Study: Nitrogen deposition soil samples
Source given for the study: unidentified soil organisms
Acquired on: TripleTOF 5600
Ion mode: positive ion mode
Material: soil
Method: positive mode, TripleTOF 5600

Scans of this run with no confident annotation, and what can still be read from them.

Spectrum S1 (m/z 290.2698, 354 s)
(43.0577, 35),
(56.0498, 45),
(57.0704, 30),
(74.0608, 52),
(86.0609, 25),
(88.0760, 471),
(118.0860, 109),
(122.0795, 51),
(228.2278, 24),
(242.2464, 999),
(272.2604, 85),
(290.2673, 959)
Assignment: Best ion formula, uncertain: C16H36NO3+. Confidence 0.50.
Candidates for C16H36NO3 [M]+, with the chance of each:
  dodecyl-hydroxy-bis(2-hydroxyethyl)azanium, CCCCCCCCCCCC[N+](O)(CCO)CCO: 0.43
  other: 0.57

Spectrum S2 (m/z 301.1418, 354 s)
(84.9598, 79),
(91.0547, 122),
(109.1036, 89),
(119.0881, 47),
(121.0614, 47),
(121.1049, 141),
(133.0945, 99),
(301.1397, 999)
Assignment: Composition C16H22NaO4+; not identified further. This scan alone may not settle the call.

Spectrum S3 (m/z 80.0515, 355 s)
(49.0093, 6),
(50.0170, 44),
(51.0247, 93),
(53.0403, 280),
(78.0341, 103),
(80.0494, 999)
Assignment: Mass differences fit HCN to 53.0403. Composition C5H6N+; not identified further.

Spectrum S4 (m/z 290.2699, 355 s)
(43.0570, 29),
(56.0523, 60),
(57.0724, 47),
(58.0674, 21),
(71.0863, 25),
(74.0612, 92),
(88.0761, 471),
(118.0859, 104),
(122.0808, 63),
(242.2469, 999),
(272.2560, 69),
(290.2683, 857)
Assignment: Likely formula C16H35NO3 ([M+H]+, ion C16H36NO3+). This scan alone may not settle the call. Confidence 0.84.
Candidates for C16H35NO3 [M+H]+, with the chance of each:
  N,N-bis(2-hydroxyethyl)dodecan-1-amine oxide, CCCCCCCCCCCC[N+]([O-])(CCO)CCO: 0.44
  other: 0.56

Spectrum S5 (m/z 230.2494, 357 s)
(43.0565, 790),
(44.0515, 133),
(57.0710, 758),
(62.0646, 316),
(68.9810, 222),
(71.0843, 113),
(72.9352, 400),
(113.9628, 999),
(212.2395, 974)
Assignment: Mass differences fit H2O to 212.2395. Best ion formula, uncertain: C14H32NO+.

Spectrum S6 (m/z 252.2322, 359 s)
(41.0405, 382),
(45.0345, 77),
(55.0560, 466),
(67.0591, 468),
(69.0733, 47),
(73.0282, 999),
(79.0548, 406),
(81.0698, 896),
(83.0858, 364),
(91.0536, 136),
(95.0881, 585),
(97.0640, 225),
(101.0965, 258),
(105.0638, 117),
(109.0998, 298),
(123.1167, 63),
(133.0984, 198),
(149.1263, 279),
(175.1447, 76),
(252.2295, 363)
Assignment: Best ion formula, uncertain: C16H30NO+. Another ion of the same compound would help confirm this. Some main peaks are unassigned, so the spectrum may be mixed.

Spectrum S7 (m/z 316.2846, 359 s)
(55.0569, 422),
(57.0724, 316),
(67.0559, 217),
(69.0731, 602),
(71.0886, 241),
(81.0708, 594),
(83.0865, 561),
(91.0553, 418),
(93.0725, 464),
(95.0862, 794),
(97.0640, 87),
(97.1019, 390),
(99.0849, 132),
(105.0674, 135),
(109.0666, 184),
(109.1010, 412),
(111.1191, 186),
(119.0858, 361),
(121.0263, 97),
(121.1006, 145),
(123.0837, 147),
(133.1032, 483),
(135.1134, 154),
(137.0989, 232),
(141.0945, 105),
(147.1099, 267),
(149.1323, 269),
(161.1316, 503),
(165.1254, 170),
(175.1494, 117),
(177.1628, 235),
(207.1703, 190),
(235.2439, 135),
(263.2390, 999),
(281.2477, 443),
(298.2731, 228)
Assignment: Mass differences fit H2O to 298.2731, H2O + NH3 to 281.2477. Likely formula C18H37NO3 ([M+H]+, ion C18H38NO3+). Likely class: Fatty Acyls. Confidence 0.79.

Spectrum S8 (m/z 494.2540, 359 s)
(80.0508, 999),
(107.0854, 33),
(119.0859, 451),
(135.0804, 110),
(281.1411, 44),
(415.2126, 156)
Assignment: Fragments with one fitting formula: 119.0859 C9H11+, 80.0508 C5H6N+. Ranked ion formulas (unconfirmed): C26H40NO6S+ 0.22. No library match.

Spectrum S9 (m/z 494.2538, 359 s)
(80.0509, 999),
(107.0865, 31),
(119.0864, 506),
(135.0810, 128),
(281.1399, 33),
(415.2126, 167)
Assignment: Fragments with one fitting formula: 80.0509 C5H6N+. Ranked ion formulas (unconfirmed): C29H36NO6+ 0.53; C26H40NO6S+ 0.13. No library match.

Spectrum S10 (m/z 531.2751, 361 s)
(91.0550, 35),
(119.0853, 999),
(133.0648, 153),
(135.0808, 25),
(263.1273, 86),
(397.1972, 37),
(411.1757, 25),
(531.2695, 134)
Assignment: Ranked ion formulas (unconfirmed): C33H39O6+ 0.27. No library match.

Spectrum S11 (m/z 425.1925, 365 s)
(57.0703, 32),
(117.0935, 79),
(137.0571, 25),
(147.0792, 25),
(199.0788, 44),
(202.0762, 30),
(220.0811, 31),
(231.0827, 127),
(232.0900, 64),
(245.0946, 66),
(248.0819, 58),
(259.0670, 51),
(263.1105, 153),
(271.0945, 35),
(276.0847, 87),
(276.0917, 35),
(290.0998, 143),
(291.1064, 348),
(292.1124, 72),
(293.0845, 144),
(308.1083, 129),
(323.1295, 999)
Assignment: Composition C25H29O6+; not identified further. This scan alone may not settle the call.

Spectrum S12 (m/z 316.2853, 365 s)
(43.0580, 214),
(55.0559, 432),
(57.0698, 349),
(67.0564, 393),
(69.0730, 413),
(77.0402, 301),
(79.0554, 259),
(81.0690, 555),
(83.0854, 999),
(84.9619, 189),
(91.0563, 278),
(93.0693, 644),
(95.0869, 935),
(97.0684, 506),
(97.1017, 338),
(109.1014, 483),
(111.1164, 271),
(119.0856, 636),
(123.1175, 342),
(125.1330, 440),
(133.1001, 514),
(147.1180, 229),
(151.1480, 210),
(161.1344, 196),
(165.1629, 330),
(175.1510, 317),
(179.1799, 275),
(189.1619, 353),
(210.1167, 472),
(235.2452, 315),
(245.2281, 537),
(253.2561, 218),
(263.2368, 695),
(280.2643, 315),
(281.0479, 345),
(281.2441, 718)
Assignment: Mass differences fit 2 H2O to 280.2643. Likely formula C18H37NO3 ([M+H]+, ion C18H38NO3+). Likely class: Fatty Acyls. Confidence 0.78.

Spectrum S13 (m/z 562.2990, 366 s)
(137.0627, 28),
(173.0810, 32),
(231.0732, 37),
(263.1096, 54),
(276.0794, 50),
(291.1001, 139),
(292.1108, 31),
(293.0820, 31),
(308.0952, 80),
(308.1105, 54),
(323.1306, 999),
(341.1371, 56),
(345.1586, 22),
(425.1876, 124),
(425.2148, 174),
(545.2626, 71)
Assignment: Best ion formula, uncertain: C30H44NO9+. Confidence 0.67.
Candidates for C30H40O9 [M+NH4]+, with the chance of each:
  COc1cc(C2Oc3c(OC)cc(C(O)CCOC(=O)CC(C)C)cc3C2COC(=O)CC(C)C)ccc1O (in silico): 0.13
  other: 0.87

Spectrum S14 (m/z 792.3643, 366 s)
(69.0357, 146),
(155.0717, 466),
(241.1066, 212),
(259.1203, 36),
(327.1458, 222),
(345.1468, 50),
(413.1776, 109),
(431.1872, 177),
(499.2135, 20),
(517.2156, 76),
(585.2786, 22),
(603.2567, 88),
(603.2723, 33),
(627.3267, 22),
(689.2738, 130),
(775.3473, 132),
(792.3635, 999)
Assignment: Best ion formula, uncertain: C36H58NO18+. Confidence 0.82.

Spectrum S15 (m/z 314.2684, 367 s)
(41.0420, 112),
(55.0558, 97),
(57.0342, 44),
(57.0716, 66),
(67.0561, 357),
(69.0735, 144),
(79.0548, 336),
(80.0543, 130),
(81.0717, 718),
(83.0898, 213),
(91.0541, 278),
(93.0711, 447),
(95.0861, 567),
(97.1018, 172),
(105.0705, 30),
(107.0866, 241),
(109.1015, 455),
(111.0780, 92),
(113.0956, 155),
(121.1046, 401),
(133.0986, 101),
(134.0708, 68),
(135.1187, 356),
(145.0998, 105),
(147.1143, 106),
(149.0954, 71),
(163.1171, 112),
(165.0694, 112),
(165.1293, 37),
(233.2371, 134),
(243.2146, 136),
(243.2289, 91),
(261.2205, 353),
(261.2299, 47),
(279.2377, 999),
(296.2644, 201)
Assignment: Composition C18H36NO3+; not identified further. This scan alone may not settle the call. Some main peaks are unassigned, so the spectrum may be mixed.

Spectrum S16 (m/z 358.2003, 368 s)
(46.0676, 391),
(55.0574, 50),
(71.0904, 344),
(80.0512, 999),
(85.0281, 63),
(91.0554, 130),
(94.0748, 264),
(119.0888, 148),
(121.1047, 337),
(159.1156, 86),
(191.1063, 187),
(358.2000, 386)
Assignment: Best ion formula, uncertain: C21H28NO4+. This scan alone may not settle the call. Some main peaks are unassigned, so the spectrum may be mixed.
